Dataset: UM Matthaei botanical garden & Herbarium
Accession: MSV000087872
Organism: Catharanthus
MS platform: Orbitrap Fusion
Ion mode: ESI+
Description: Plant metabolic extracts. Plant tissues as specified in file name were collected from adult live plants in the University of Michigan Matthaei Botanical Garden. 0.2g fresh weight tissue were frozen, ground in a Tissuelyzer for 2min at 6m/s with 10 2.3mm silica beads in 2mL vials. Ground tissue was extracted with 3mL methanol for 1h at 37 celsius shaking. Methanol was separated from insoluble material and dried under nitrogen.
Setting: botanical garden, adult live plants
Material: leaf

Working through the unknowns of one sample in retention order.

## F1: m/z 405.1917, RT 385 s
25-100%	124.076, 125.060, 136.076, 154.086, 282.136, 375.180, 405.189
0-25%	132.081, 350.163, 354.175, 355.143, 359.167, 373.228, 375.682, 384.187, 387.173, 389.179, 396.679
Ion formula probably C22H29O7+. A better scan would help confirm this. Much of the strong signal is not assigned to this ion.

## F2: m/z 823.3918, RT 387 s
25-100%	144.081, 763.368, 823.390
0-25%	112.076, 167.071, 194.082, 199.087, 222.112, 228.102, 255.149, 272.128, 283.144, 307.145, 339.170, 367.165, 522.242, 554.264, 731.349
Tentatively CCC1=CN(C=O)CCc2c([nH]c3ccccc23)C(C(=O)OC)(c2cc3c(cc2OC)N(C)C2C(O)(C(=O)OC)C(OC(C)=O)C4(CC)C=CCN5CCC32C54)CC(=O)C1 or a related isomer (C46H54N4O10, [M+H]+). (p = 0.52).
Fragment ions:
- 112.076 C6H10NO+
- 144.081 C10H10N+
- 167.071 C9H11O3+
- 194.082 C10H12NO3+
- 199.087 C12H11N2O+
- 228.102 C14H14NO2+
- 255.149 C16H19N2O+
- 272.128 C16H18NO3+
- 283.144 C17H19N2O2+
- 307.145 C19H19N2O2+
- 339.170 C20H23N2O3+
- 367.165 C21H23N2O4+
- 554.264 C33H36N3O5+
- 763.368 C44H51N4O8+ (loss of C2H4O2)
- 823.390 precursor
Possible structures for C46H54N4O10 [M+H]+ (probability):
- CCC1=CN(C=O)CCc2c([nH]c3ccccc23)C(C(=O)OC)(c2cc3c(cc2OC)N(C)C2C(O)(C(=O)OC)C(OC(C)=O)C4(CC)C=CCN5CCC32C54)CC(=O)C1 (0.21)
- CCC12OC1C1CN(CCc3c([nH]c4ccccc34)C(C(=O)OC)(c3cc4c(cc3OC)N(C)C3C(O)(C(=O)OC)C(OC(C)=O)C5(CC)C=CCN6CCC43C65)C1)C2=O (0.07)
- not listed (0.72)

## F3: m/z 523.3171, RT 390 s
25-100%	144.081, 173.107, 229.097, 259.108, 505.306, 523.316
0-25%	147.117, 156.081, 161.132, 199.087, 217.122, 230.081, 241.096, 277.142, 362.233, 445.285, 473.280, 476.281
Ion C31H43N2O5+, likely [M+H]+ of C31H42N2O5; structure open. (p = 0.89).
Fragment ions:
- 144.081 C10H10N+
- 156.081 C11H10N+
- 173.107 C11H13N2+
- 229.097 C13H13N2O2+
- 230.081 C13H12NO3+
- 259.108 C14H15N2O3+
- 362.233 C21H32NO4+ (loss of C10H11NO)
- 445.285 C29H37N2O2+ (loss of C2H6O3)
- 505.306 C31H41N2O4+ (loss of H2O)
- 523.316 precursor

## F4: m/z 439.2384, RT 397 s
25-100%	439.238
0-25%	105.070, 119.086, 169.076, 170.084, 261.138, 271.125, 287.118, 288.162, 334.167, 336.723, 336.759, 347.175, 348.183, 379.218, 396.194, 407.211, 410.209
Ion formula probably C29H31N2O2+. (p = 0.72).
Fragment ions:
- 105.070 C8H9+
- 119.086 C9H11+
- 169.076 C11H9N2+
- 170.084 C11H10N2+•
- 261.138 C18H17N2+ (loss of C11H14O2)
- 287.118 C19H15N2O+ (loss of C10H16O)
- 334.167 C21H22N2O2+•
- 347.175 C22H23N2O2+ (loss of C7H8)
- 348.183 C22H24N2O2+•
- 379.218 C27H27N2+ (loss of C2H4O2)
- 407.211 C28H27N2O+ (loss of CH4O)
- 439.238 precursor

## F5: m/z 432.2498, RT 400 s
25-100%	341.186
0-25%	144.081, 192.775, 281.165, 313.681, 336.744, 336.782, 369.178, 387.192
Ion formula probably C23H34N3O5+. (p = 0.74).
Fragment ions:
- 144.081 C10H10N+
- 281.165 C18H21N2O+ (loss of C5H13NO4)
- 341.186 C20H25N2O3+ (loss of C3H9NO2)
- 387.192 C21H27N2O5+ (loss of C2H7N)

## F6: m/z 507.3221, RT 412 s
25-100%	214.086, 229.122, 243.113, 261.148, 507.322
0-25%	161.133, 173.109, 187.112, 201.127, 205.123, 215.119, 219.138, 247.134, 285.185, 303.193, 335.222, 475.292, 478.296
Ion formula probably C31H43N2O4+. (p = 0.67).
Fragment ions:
- 161.133 C12H17+
- 187.112 C13H15O+
- 201.127 C14H17O+
- 205.123 C13H17O2+
- 214.086 C13H12NO2+
- 215.119 C13H15N2O+
- 219.138 C14H19O2+
- 229.122 C15H17O2+
- 243.113 C14H15N2O2+
- 247.134 C15H19O3+
- 261.148 C16H21O3+
- 285.185 C19H25O2+
- 335.222 C20H31O4+ (loss of C11H12N2)
- 478.296 C30H40NO4+ (loss of CH3N)
- 507.322 precursor

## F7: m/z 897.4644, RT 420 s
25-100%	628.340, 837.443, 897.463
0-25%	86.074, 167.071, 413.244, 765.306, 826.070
Precursor loses C2H4O2 to 837.443. By mass alone: 167.071 C9H11O3+.

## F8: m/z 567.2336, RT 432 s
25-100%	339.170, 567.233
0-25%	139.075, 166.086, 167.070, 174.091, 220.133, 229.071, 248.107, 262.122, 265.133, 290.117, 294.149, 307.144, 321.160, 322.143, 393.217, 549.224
Ion formula probably C30H35N2O9+. (p = 0.50).
Fragment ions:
- 139.075 C8H11O2+
- 166.086 C9H12NO2+
- 167.070 C9H11O3+
- 174.091 C11H12NO+
- 220.133 C13H18NO2+
- 229.071 C10H13O6+
- 248.107 C17H14NO+
- 262.122 C18H16NO+
- 265.133 C17H17N2O+
- 290.117 C19H16NO2+
- 294.149 C19H20NO2+
- 307.144 C19H19N2O2+
- 321.160 C20H21N2O2+
- 322.143 C20H20NO3+
- 339.170 C20H23N2O3+
- 393.217 C24H29N2O3+ (loss of C6H6O6)
- 549.224 C30H33N2O8+ (loss of H2O)
- 567.233 precursor

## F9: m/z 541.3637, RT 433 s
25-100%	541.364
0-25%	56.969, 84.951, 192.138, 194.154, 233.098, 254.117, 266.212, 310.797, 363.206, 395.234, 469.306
Ion formula probably C32H49N2O5+. (p = 0.51).
Fragment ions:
- 192.138 C12H18NO+
- 194.154 C12H20NO+
- 254.117 C16H16NO2+
- 266.212 C16H28NO2+
- 363.206 C20H29NO5+•
- 395.234 C24H31N2O3+ (loss of C8H18O2)
- 469.306 C28H41N2O4+ (loss of C4H8O)
- 541.364 precursor

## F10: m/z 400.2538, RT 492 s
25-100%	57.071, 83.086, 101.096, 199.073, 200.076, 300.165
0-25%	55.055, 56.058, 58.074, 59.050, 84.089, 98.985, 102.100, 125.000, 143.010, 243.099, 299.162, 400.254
By mass alone: 101.096 C6H13O+, 83.086 C6H11+, 59.050 C3H7O+, 57.071 C4H9+, 55.055 C4H7+.
